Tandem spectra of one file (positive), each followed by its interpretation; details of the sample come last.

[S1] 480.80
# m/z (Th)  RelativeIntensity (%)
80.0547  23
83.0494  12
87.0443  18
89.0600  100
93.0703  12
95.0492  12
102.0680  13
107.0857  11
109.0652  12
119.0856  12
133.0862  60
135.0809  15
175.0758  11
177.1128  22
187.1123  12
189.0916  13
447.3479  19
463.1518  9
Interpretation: By mass alone: 135.0809 C9H11O+, 133.0862 C6H13O3+, 119.0856 C9H11+, 109.0652 C7H9O+, 107.0857 C8H11+, 95.0492 C6H7O+, 93.0703 C7H9+, 89.0600 C4H9O2+, 87.0443 C4H7O2+, 83.0494 C5H7O+. Possible markers: 133.0862 (polyethylene glycol unit), 89.0600 (polyethylene glycol unit). It comes off at 5.5 min.

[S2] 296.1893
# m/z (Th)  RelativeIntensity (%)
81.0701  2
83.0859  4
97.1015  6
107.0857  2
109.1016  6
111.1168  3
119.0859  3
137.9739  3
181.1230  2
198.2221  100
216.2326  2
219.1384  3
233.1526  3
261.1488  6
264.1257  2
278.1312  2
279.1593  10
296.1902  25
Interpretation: By mass alone: 109.1016 C8H13+, 97.1015 C7H13+. It comes off at 8.0 min.

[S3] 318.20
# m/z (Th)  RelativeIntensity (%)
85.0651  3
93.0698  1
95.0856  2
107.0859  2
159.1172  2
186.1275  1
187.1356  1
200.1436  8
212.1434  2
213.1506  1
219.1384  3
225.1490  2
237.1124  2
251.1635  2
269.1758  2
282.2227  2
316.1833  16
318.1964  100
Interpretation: By mass alone: 159.1172 C12H15+, 107.0859 C8H11+, 95.0856 C7H11+, 93.0698 C7H9+, 85.0651 C5H9O+. It comes off at 9.0 min.

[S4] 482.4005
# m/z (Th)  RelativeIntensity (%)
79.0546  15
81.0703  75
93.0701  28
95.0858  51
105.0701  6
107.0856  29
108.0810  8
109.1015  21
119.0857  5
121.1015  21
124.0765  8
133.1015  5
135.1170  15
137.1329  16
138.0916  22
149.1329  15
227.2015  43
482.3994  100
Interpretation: By mass alone: 149.1329 C11H17+, 138.0916 C8H12NO+, 137.1329 C10H17+, 135.1170 C10H15+, 133.1015 C10H13+, 121.1015 C9H13+, 119.0857 C9H11+, 109.1015 C8H13+, 108.0810 C7H10N+, 107.0856 C8H11+, 105.0701 C8H9+, 95.0858 C7H11+, 93.0701 C7H9+, 81.0703 C6H9+, 79.0546 C6H7+. It comes off at 13.0 min.

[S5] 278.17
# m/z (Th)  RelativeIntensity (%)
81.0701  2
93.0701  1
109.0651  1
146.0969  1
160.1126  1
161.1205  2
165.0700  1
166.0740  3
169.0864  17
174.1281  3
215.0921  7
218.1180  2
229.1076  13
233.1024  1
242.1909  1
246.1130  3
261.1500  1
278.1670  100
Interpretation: By mass alone: 174.1281 C12H16N+, 160.1126 C11H14N+, 146.0969 C10H12N+, 81.0701 C6H9+. It comes off at 7.9 min.

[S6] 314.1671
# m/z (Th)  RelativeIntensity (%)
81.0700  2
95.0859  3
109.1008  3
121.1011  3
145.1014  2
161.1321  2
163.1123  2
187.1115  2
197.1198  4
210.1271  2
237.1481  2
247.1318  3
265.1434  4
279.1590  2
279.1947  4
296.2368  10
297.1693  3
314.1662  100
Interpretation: By mass alone: 145.1014 C11H13+, 121.1011 C9H13+, 95.0859 C7H11+, 81.0700 C6H9+. It comes off at 8.6 min.

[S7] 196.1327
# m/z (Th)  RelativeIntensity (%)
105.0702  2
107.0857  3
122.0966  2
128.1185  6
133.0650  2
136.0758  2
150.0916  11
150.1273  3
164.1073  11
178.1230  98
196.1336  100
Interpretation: By mass alone: 164.1073 C10H14NO+, 150.0916 C9H12NO+, 128.1185 C6H14N3+. It comes off at 6.0 min.

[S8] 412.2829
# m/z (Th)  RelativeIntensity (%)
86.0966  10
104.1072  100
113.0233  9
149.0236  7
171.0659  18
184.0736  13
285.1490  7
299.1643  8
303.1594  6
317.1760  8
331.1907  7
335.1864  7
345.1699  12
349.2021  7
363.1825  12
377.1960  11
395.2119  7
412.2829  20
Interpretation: By mass alone: 171.0659 C8H11O4+, 113.0233 C5H5O3+, 104.1072 C5H14NO+, 86.0966 C5H12N+. Possible markers: 104.1072 (choline). It comes off at 8.4 min.

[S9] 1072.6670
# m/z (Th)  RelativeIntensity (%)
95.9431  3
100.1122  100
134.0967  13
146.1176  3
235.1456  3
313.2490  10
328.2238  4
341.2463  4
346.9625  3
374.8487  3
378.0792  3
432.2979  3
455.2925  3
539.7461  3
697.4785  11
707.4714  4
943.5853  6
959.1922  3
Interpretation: By mass alone: 134.0967 C9H12N+, 100.1122 C6H14N+. It comes off at 8.4 min.

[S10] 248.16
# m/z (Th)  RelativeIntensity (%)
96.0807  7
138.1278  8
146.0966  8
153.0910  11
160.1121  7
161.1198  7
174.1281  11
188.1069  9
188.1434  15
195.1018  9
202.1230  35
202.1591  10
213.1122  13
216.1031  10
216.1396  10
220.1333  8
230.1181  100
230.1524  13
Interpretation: By mass alone: 96.0807 C6H10N+. It comes off at 3.8 min.

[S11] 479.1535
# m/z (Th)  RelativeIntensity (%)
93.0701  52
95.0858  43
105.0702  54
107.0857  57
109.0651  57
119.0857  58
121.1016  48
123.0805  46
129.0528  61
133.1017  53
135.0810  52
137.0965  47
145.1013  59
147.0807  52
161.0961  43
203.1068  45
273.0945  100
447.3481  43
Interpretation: By mass alone: 161.0961 C11H13O+, 145.1013 C11H13+, 137.0965 C9H13O+, 135.0810 C9H11O+, 133.1017 C10H13+, 123.0805 C8H11O+, 121.1016 C9H13+, 119.0857 C9H11+, 109.0651 C7H9O+, 107.0857 C8H11+, 105.0702 C8H9+, 95.0858 C7H11+, 93.0701 C7H9+. It comes off at 7.3 min.

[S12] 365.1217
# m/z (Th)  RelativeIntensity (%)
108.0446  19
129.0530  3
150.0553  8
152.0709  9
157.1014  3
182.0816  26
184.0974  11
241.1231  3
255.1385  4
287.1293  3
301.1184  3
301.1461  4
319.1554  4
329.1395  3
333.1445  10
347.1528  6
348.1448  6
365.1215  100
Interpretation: By mass alone: 157.1014 C12H13+, 152.0709 C8H10NO2+, 108.0446 C6H6NO+. It comes off at 4.9 min.

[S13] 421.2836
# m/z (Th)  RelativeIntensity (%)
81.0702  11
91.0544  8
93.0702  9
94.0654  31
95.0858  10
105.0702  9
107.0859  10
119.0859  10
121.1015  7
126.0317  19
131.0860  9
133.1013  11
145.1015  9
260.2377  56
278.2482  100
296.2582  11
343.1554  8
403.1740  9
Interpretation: By mass alone: 145.1015 C11H13+, 133.1013 C10H13+, 131.0860 C10H11+, 121.1015 C9H13+, 119.0859 C9H11+, 107.0859 C8H11+, 105.0702 C8H9+, 95.0858 C7H11+, 94.0654 C6H8N+, 93.0702 C7H9+, 91.0544 C7H7+, 81.0702 C6H9+. It comes off at 6.1 min.

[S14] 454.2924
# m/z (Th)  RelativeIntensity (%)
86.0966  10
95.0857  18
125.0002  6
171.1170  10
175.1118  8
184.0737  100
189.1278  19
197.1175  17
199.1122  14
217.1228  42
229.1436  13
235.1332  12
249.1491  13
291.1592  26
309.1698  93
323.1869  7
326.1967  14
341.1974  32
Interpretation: By mass alone: 171.1170 C13H15+, 95.0857 C7H11+, 86.0966 C5H12N+. It comes off at 9.0 min.

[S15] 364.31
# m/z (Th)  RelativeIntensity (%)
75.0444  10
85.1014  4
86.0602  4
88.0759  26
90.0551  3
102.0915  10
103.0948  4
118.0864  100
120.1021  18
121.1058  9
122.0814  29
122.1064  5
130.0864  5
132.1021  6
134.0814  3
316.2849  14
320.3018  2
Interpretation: By mass alone: 132.1021 C6H14NO2+, 130.0864 C6H12NO2+, 122.0814 C4H12NO3+, 120.1021 C5H14NO2+, 118.0864 C5H12NO2+, 102.0915 C5H12NO+, 88.0759 C4H10NO+, 75.0444 C3H7O2+. It comes off at 9.4 min.

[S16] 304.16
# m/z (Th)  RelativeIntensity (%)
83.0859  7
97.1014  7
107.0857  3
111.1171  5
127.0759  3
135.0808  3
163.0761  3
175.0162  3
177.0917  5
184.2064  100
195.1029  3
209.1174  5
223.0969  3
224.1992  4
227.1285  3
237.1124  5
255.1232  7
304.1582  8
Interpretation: By mass alone: 97.1014 C7H13+, 83.0859 C6H11+. It comes off at 7.7 min.

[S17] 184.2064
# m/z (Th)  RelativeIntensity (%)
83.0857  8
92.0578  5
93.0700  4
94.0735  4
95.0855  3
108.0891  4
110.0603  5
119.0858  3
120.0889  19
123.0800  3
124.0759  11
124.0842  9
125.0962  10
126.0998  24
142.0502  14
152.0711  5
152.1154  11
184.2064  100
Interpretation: By mass alone: 83.0857 C6H11+. It comes off at 7.4 min.

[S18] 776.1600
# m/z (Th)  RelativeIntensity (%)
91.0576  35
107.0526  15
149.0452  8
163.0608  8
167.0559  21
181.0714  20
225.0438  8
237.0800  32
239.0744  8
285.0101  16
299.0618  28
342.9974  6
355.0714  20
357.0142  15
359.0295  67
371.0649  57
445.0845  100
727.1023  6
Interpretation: By mass alone: 163.0608 C6H11O5+, 149.0452 C5H9O5+. It comes off at 12.9 min.

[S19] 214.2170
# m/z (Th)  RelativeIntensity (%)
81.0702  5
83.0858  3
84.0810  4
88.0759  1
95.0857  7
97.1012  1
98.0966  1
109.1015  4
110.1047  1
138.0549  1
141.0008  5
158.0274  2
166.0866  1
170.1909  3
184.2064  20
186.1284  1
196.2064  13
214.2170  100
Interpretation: By mass alone: 170.1909 C11H24N+, 98.0966 C6H12N+, 97.1012 C7H13+, 84.0810 C5H10N+, 83.0858 C6H11+. Possible markers: 84.0810 (lysine or pipecolate immonium). It comes off at 7.1 min.

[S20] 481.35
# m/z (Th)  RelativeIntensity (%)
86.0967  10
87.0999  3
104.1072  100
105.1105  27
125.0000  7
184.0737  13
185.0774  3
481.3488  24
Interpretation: Ion formula probably C24H51NO6P+. What was isolated is the M+1 isotope of that ion. It comes off at 10.0 min.

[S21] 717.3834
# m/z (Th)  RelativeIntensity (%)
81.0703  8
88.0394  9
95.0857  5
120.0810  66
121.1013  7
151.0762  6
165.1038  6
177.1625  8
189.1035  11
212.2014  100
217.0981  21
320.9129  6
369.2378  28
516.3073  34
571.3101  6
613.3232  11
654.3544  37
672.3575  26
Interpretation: By mass alone: 121.1013 C9H13+, 120.0810 C8H10N+, 95.0857 C7H11+, 88.0394 C3H6NO2+, 81.0703 C6H9+. Possible markers: 120.0810 (phenylalanine immonium). It comes off at 8.7 min.

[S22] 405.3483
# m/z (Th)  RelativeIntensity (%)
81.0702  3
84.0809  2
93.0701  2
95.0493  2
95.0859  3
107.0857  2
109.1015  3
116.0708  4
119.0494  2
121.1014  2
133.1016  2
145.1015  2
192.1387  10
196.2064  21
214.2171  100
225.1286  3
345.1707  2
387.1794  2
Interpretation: Not annotated. It comes off at 7.8 min.

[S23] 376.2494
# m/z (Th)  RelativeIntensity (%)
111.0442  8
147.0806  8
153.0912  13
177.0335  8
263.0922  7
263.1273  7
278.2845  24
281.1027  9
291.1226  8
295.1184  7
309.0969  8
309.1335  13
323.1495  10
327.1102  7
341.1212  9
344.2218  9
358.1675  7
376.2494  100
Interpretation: By mass alone: 111.0442 C6H7O2+. It comes off at 5.7 min.

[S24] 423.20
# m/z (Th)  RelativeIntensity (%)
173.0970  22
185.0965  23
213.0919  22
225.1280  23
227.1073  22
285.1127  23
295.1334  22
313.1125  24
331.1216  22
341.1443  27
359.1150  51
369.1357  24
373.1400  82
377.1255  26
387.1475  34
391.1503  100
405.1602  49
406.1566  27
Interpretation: No annotation. It comes off at 4.2 min.

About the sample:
Source given for the study: environmental samples
MS platform: Q Exactive
Sample: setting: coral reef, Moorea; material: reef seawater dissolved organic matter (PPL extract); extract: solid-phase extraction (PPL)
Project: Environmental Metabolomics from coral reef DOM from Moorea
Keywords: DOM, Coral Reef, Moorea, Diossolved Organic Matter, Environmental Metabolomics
